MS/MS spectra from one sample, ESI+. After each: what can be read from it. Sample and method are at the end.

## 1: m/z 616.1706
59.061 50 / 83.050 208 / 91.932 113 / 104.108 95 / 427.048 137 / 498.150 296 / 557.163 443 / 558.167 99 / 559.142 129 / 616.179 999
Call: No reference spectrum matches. Formula: undetermined. Low-mass fragments fit 104.108 C5H14NO+, 59.061 C2H7N2+. Often a marker: 104.108 (choline); isomers are possible. RT 4.4 min.

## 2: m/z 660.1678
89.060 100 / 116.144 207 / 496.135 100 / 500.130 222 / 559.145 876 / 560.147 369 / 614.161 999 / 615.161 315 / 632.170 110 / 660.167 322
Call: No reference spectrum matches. Tentative formulas, best first: C29H30N3O15+ (81% of fragment height). Low-mass fragments fit 116.144 C7H18N+, 89.060 C4H9O2+. RT 4.4 min.

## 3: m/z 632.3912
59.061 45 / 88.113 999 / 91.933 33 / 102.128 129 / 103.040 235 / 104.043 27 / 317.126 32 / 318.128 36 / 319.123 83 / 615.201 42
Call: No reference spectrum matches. Formula: undetermined. Low-mass fragments fit 103.040 C4H7O3+, 102.128 C6H16N+, 88.113 C5H14N+. RT 4.5 min.

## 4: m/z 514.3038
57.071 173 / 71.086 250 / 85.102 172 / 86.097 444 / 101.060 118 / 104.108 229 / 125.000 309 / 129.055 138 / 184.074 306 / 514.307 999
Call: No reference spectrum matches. Formula: undetermined. Low-mass fragments fit 104.108 C5H14NO+, 86.097 C5H12N+, 85.102 C6H13+, 71.086 C5H11+, 57.071 C4H9+. Often a marker: 104.108 (choline); isomers are possible. RT 4.4 min.

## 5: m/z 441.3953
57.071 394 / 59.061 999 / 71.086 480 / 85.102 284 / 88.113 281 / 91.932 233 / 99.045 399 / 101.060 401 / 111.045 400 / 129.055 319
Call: Likely formula C27H52O4 ([M+H]+, ion C27H53O4+). Confidence 0.87. RT 4.5 min.
Peak assignments: 57.071 = C4H9+; 71.086 = C5H11+; 85.102 = C6H13+; 99.045 = C5H7O2+; 101.060 = C5H9O2+; 111.045 = C6H7O2+; 129.055 = C6H9O3+

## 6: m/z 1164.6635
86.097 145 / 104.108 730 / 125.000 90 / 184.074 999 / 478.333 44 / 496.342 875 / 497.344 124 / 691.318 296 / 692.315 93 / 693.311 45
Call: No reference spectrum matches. Formula: undetermined. Low-mass fragments fit 104.108 C5H14NO+, 86.097 C5H12N+. Often a marker: 104.108 (choline); isomers are possible. RT 4.4 min.

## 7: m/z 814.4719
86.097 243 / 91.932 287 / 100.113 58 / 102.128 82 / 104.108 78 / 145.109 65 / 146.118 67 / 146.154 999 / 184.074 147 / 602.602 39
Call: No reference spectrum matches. Formula: undetermined. Low-mass fragments fit 146.154 C8H20NO+, 104.108 C5H14NO+, 102.128 C6H16N+, 100.113 C6H14N+, 86.097 C5H12N+. RT 4.4 min.

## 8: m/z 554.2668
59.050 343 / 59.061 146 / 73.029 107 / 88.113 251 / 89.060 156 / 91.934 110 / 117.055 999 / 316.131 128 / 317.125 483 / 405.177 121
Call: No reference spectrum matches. Formula: undetermined. Low-mass fragments fit 117.055 C5H9O3+, 89.060 C4H9O2+, 88.113 C5H14N+, 73.029 C3H5O2+, 59.061 C2H7N2+, 59.050 C3H7O+. Often a marker: 89.060 (polyethylene glycol unit); isomers are possible. RT 4.4 min.

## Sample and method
Source: Homo sapiens
Acquired on: Q-Exactive
Preparation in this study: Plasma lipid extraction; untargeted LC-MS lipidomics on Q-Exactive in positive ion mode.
Material: plasma
Clinical group: normal control
Method: positive mode LC-MS, Q-Exactive
Data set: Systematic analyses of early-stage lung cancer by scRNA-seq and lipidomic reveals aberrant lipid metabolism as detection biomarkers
Tags: lung cancer, early detection, lipidomics, plasma
Accession: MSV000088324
